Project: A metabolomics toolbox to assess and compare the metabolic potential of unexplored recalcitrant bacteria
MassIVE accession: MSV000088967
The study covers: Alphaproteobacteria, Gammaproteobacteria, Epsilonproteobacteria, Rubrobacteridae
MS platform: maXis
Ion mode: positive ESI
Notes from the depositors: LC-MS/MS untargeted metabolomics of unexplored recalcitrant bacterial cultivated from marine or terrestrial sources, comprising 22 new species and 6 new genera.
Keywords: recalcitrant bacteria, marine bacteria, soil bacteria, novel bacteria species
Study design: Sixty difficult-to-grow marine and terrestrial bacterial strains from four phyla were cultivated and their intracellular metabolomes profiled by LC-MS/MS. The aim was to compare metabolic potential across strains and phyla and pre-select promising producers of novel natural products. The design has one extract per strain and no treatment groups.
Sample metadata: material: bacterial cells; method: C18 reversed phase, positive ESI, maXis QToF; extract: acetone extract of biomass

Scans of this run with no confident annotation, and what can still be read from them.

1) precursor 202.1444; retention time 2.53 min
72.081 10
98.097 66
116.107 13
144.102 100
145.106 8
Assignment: Likely CC(=O)CC(C)NC(C(=O)O)C(C)C (C10H19NO3, [M+H]+). Likely class: Carboxylic acids and derivatives. Estimated probability 0.72.
Assigned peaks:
  72.081 = C4H10N+ valine immonium
  98.097 = C6H12N+
  116.107 = C6H14NO+
  144.102 = C7H14NO2+
Candidates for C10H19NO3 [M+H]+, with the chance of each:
  CC(=O)CC(C)NC(C(=O)O)C(C)C: 72%
  something else: 28%

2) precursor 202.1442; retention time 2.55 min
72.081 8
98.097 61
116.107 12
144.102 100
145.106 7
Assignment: Likely CC(=O)CC(C)NC(C(=O)O)C(C)C (C10H19NO3, [M+H]+). Likely class: Carboxylic acids and derivatives. Estimated probability 0.72.
Assigned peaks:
  72.081 = C4H10N+ valine immonium
  98.097 = C6H12N+
  116.107 = C6H14NO+
  144.102 = C7H14NO2+
Candidates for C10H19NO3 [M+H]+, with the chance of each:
  CC(=O)CC(C)NC(C(=O)O)C(C)C: 72%
  something else: 28%

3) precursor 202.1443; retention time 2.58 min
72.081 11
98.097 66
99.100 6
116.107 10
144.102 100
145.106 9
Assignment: Likely CC(=O)CC(C)NC(C(=O)O)C(C)C (C10H19NO3, [M+H]+). Likely class: Carboxylic acids and derivatives. Estimated probability 0.72.
Assigned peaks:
  72.081 = C4H10N+ valine immonium
  98.097 = C6H12N+
  116.107 = C6H14NO+
  144.102 = C7H14NO2+
Candidates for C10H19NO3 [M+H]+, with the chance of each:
  CC(=O)CC(C)NC(C(=O)O)C(C)C: 72%
  something else: 28%

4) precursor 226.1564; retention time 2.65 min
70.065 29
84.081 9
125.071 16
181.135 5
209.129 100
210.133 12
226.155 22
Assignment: Ion C11H20N3O2+, likely [M+H]+ of C11H19N3O2; structure open. Likely class: Carboxylic acids and derivatives. Estimated probability 0.81.
Assigned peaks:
  70.065 = C4H8N+
  84.081 = C5H10N+
  125.071 = C6H9N2O+
  181.135 = C10H17N2O+
  209.129 = C11H17N2O2+
  226.155 = precursor
Candidates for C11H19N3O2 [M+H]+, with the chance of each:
  NCCCCC1NC(=O)C2CCCN2C1=O: 30%
  something else: 70%

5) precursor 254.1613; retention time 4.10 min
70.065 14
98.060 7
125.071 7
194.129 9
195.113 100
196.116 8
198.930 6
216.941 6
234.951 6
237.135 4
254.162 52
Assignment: [M+H]+ of C11H19N5O2; a weak lead is Verpacamide A, NC(N)=NCCCC1NC(=O)C2CCCN2C1=O or something close to it. Likely class: Carboxylic acids and derivatives. Estimated probability 0.58.
Assigned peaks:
  70.065 = C4H8N+
  98.060 = C5H8NO+
  125.071 = C6H9N2O+
  194.129 = C10H16N3O+
  195.113 = C10H15N2O2+
  237.135 = C11H17N4O2+
  254.162 = precursor
Candidates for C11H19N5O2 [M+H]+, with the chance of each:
  Verpacamide A, NC(N)=NCCCC1NC(=O)C2CCCN2C1=O: 58%
  something else: 42%

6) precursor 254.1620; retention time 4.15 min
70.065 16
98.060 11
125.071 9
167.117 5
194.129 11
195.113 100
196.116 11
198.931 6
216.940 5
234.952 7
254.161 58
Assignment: [M+H]+ of C11H19N5O2; a weak lead is Verpacamide A, NC(N)=NCCCC1NC(=O)C2CCCN2C1=O or something close to it. Likely class: Carboxylic acids and derivatives. Estimated probability 0.58.
Assigned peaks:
  70.065 = C4H8N+
  98.060 = C5H8NO+
  125.071 = C6H9N2O+
  194.129 = C10H16N3O+
  195.113 = C10H15N2O2+
  254.161 = precursor
Candidates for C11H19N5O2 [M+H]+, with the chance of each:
  Verpacamide A, NC(N)=NCCCC1NC(=O)C2CCCN2C1=O: 58%
  something else: 42%

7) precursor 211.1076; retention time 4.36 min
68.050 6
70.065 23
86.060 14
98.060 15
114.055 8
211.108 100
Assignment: [M+H]+ of C10H14N2O3; a weak lead is Cyclic-Pro-hyp, O=C1C2CC(O)CN2C(=O)C2CCCN12 or something close to it. Likely class: Carboxylic acids and derivatives. Estimated probability 0.60.
Assigned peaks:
  68.050 = C4H6N+
  70.065 = C4H8N+
  86.060 = C4H8NO+
  98.060 = C5H8NO+
  114.055 = C5H8NO2+
  211.108 = precursor
Candidates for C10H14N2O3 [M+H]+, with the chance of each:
  Cyclic-Pro-hyp, O=C1C2CC(O)CN2C(=O)C2CCCN12: 60%
  something else: 40%

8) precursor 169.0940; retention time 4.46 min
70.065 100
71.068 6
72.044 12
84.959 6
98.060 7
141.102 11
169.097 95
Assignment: Low-mass fragments fit 72.044 C3H6NO+, 70.065 C4H8N+. Possible markers: 70.065 (proline immonium). Formula: undetermined. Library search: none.

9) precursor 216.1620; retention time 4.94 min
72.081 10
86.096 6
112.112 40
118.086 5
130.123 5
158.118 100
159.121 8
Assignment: Formula: undetermined. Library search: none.

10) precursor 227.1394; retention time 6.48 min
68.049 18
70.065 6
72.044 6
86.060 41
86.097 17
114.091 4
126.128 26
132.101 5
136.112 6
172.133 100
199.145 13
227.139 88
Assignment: [M+H]+ of C11H18N2O3; a weak lead is cyclo(L-Leu-L-4-Hyp), CC(C)CC1NC(=O)C2CC(O)CN2C1=O or something close to it. Likely class: Carboxylic acids and derivatives. Estimated probability 0.59.
Assigned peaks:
  68.049 = C4H6N+
  70.065 = C4H8N+
  72.044 = C3H6NO+
  86.060 = C4H8NO+
  86.097 = C5H12N+
  114.091 = C6H12NO+
  126.128 = C8H16N+
  132.101 = C6H14NO2+
  136.112 = C9H14N+
  172.133 = C9H18NO2+
  199.145 = C10H19N2O2+
  227.139 = precursor
Candidates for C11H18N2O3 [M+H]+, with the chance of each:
  cyclo(L-Leu-L-4-Hyp), CC(C)CC1NC(=O)C2CC(O)CN2C1=O: 20%
  CC(C)CC1NC(=O)C2C(O)CCN2C1=O: 10%
  CC(C)CC1N=C(O)C2CCC(O)N2C1=O: 4%
  CCC(C)C1NC(=O)C2CCC(O)N2C1=O: 3%
  something else: 63%

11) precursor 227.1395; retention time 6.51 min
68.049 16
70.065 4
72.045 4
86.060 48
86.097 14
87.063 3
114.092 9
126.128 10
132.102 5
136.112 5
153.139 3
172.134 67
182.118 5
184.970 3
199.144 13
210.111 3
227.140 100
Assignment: [M+H]+ of C11H18N2O3; a weak lead is cyclo(L-Leu-L-4-Hyp), CC(C)CC1NC(=O)C2CC(O)CN2C1=O or something close to it. Likely class: Carboxylic acids and derivatives. Estimated probability 0.59.
Assigned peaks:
  68.049 = C4H6N+
  70.065 = C4H8N+
  72.045 = C3H6NO+
  86.060 = C4H8NO+
  86.097 = C5H12N+
  114.092 = C6H12NO+
  126.128 = C8H16N+
  132.102 = C6H14NO2+
  136.112 = C9H14N+
  153.139 = C9H17N2+
  172.134 = C9H18NO2+
  182.118 = C10H16NO2+
  199.144 = C10H19N2O2+
  227.140 = precursor
Candidates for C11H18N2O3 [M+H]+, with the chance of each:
  cyclo(L-Leu-L-4-Hyp), CC(C)CC1NC(=O)C2CC(O)CN2C1=O: 20%
  CC(C)CC1NC(=O)C2C(O)CCN2C1=O: 10%
  CC(C)CC1N=C(O)C2CCC(O)N2C1=O: 4%
  CCC(C)C1NC(=O)C2CCC(O)N2C1=O: 3%
  something else: 63%

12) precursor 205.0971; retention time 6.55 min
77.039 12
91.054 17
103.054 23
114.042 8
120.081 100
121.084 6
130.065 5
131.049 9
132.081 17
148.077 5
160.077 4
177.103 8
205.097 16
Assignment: [M+H]+ of C11H12N2O2; a weak lead is O=C1CNC(=O)C(Cc2ccccc2)N1 or something close to it. Likely class: Carboxylic acids and derivatives. Estimated probability 0.57.
Assigned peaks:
  77.039 = C6H5+
  91.054 = C7H7+
  103.054 = C8H7+
  120.081 = C8H10N+
  130.065 = C9H8N+
  131.049 = C9H7O+
  132.081 = C9H10N+
  148.077 = C9H10NO+
  160.077 = C10H10NO+
  177.103 = C10H13N2O+
  205.097 = precursor
Candidates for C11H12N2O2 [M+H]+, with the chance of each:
  O=C1CNC(=O)C(Cc2ccccc2)N1: 57%
  something else: 43%

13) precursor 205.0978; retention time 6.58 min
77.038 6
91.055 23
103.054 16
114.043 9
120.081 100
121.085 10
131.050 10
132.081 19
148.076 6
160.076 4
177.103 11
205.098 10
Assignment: [M+H]+ of C11H12N2O2; a weak lead is O=C1CNC(=O)C(Cc2ccccc2)N1 or something close to it. Likely class: Carboxylic acids and derivatives. Estimated probability 0.57.
Assigned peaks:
  77.038 = C6H5+
  91.055 = C7H7+
  103.054 = C8H7+
  120.081 = C8H10N+
  131.050 = C9H7O+
  132.081 = C9H10N+
  148.076 = C9H10NO+
  160.076 = C10H10NO+
  177.103 = C10H13N2O+
  205.098 = precursor
Candidates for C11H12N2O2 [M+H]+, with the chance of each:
  O=C1CNC(=O)C(Cc2ccccc2)N1: 57%
  something else: 43%

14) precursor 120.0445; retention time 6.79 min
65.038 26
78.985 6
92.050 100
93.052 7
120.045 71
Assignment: Likely 2-Aminobenzoic acid, Nc1ccccc1C(=O)O (C7H7NO2, [M+H-H2O]+). Estimated probability 0.85.
Assigned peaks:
  65.038 = C5H5+
  92.050 = C6H6N+
  120.045 = precursor
Candidates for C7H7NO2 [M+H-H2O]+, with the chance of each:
  2-Aminobenzoic acid, Nc1ccccc1C(=O)O: 85%
  something else: 15%

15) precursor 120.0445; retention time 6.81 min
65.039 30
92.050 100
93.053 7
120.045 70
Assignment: Likely 2-Aminobenzoic acid, Nc1ccccc1C(=O)O (C7H7NO2, [M+H-H2O]+). Estimated probability 0.85.
Assigned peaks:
  65.039 = C5H5+
  92.050 = C6H6N+
  120.045 = precursor
Candidates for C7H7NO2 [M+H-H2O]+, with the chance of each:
  2-Aminobenzoic acid, Nc1ccccc1C(=O)O: 85%
  something else: 15%

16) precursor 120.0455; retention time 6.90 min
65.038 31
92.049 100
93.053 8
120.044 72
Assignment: Precursor loses CO to 92.049. Low-mass fragments fit 92.049 C6H6N+, 65.038 C5H5+. Formula: undetermined. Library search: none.

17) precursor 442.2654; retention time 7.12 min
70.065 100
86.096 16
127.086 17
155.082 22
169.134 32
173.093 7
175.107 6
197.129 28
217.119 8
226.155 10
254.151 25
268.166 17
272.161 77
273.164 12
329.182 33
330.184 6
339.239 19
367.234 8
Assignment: [M+H]+ of C20H35N5O6; a weak lead is CCC(C)C(N)C(=O)N1CCCC1C(=O)NCC(=O)NC(C(=O)NCC(=O)O)C(C)C or something close to it. Likely class: Polypeptides. Estimated probability 0.51.
Assigned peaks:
  70.065 = C4H8N+
  86.096 = C5H12N+
  127.086 = C6H11N2O+
  155.082 = C7H11N2O2+
  169.134 = C9H17N2O+
  173.093 = C7H13N2O3+
  175.107 = C7H15N2O3+
  197.129 = C10H17N2O2+
  217.119 = C9H17N2O4+
  226.155 = C11H20N3O2+
  254.151 = C12H20N3O3+
  268.166 = C13H22N3O3+
  272.161 = C12H22N3O4+
  329.182 = C14H25N4O5+
  339.239 = C17H31N4O3+
  367.234 = C18H31N4O4+

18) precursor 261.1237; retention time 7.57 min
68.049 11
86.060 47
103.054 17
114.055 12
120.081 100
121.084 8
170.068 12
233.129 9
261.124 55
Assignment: Likely cyclo(Phe-4-Hyp), O=C1C(Cc2ccccc2)N=C(O)C2CC(O)CN12 (C14H16N2O3, [M+H]+). Likely class: Carboxylic acids and derivatives. Estimated probability 0.71.
Assigned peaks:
  68.049 = C4H6N+
  86.060 = C4H8NO+
  103.054 = C8H7+
  114.055 = C5H8NO2+
  120.081 = C8H10N+ phenylalanine immonium
  170.068 = C7H10N2O3+•
  233.129 = C13H17N2O2+
  261.124 = precursor
Candidates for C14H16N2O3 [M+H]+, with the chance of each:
  cyclo(Phe-4-Hyp), O=C1C(Cc2ccccc2)N=C(O)C2CC(O)CN12: 71%
  cyclo(-L-Phe-D-6-Hyp), O=C1C(Cc2ccccc2)N=C(O)C2(O)CCCN12: 10%
  something else: 19%

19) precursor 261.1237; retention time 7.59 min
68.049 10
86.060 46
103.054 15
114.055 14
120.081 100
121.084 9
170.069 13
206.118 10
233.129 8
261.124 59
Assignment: Likely cyclo(Phe-4-Hyp), O=C1C(Cc2ccccc2)N=C(O)C2CC(O)CN12 (C14H16N2O3, [M+H]+). Likely class: Carboxylic acids and derivatives. Estimated probability 0.71.
Assigned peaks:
  68.049 = C4H6N+
  86.060 = C4H8NO+
  103.054 = C8H7+
  114.055 = C5H8NO2+
  120.081 = C8H10N+ phenylalanine immonium
  170.069 = C7H10N2O3+•
  206.118 = C12H16NO2+
  233.129 = C13H17N2O2+
  261.124 = precursor
Candidates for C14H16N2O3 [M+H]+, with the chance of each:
  cyclo(Phe-4-Hyp), O=C1C(Cc2ccccc2)N=C(O)C2CC(O)CN12: 71%
  cyclo(-L-Phe-D-6-Hyp), O=C1C(Cc2ccccc2)N=C(O)C2(O)CCCN12: 10%
  something else: 19%

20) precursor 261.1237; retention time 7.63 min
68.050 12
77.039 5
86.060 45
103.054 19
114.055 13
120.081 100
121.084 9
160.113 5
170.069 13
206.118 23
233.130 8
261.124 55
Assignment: [M+H]+ of C14H16N2O3; a weak lead is cyclo(Phe-4-Hyp), O=C1C(Cc2ccccc2)N=C(O)C2CC(O)CN12 or something close to it. Likely class: Carboxylic acids and derivatives. Estimated probability 0.54.
Assigned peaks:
  68.050 = C4H6N+
  77.039 = C6H5+
  86.060 = C4H8NO+
  103.054 = C8H7+
  114.055 = C5H8NO2+
  120.081 = C8H10N+
  160.113 = C11H14N+
  170.069 = C7H10N2O3+•
  206.118 = C12H16NO2+
  233.130 = C13H17N2O2+
  261.124 = precursor
Candidates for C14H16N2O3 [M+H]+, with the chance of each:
  cyclo(Phe-4-Hyp), O=C1C(Cc2ccccc2)N=C(O)C2CC(O)CN12: 35%
  cyclo(-L-Phe-D-6-Hyp), O=C1C(Cc2ccccc2)N=C(O)C2(O)CCCN12: 29%
  3S-hydroxylcyclo(S-Pro-S-Phe), O=C1NC(Cc2ccccc2)C(=O)N2C(O)CCC12: 4%
  something else: 32%

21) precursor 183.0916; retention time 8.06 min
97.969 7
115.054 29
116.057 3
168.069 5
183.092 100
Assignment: [M+H]+ of C12H10N2; a weak lead is Harman, Cc1nccc2c1[nH]c1ccccc12 or something close to it. Estimated probability 0.59.
Assigned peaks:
  115.054 = C9H7+
  168.069 = C11H8N2+•
  183.092 = precursor
Candidates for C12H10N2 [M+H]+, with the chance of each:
  Harman, Cc1nccc2c1[nH]c1ccccc12: 48%
  something else: 52%

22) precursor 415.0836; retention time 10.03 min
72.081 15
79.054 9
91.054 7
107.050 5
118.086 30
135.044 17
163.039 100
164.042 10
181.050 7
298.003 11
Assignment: Ranked ion formulas (unconfirmed): C12H19N2O14+ (score 0.62, explains 94%). Top candidate: [M+H]+ of C12H18N2O14. If C12H19N2O14+: assigned ions: 298.003 C7H8NO12+, 181.050 C9H9O4+, 163.039 C9H7O3+, 135.044 C8H7O2+, 118.086 C5H12NO2+, 107.050 C7H7O+, 91.054 C7H7+, 79.054 C6H7+, 72.081 C4H10N+. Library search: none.

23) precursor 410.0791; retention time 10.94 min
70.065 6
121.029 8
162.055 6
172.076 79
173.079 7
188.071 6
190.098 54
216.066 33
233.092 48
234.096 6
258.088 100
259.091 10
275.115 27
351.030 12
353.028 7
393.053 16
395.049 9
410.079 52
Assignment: Precursor loses NH3 to 393.053. Low-mass fragments fit 70.065 C4H8N+. Ranked ion formulas (unconfirmed): C18H17N3NaO5S+ (score 0.12, explains 93%). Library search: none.

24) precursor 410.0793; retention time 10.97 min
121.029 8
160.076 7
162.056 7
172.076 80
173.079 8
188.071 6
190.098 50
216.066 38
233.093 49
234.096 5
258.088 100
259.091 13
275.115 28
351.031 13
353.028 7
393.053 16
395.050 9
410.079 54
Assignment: Precursor loses NH3 to 393.053. Ranked ion formulas (unconfirmed): C18H17N3NaO5S+ (score 0.12, explains 91%). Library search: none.

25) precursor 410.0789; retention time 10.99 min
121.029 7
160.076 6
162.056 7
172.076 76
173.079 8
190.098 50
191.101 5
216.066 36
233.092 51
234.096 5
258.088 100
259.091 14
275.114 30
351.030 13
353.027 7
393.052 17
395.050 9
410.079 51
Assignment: Precursor loses NH3 to 393.052. Ranked ion formulas (unconfirmed): C18H17N3NaO5S+ (score 0.16, explains 91%). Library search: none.
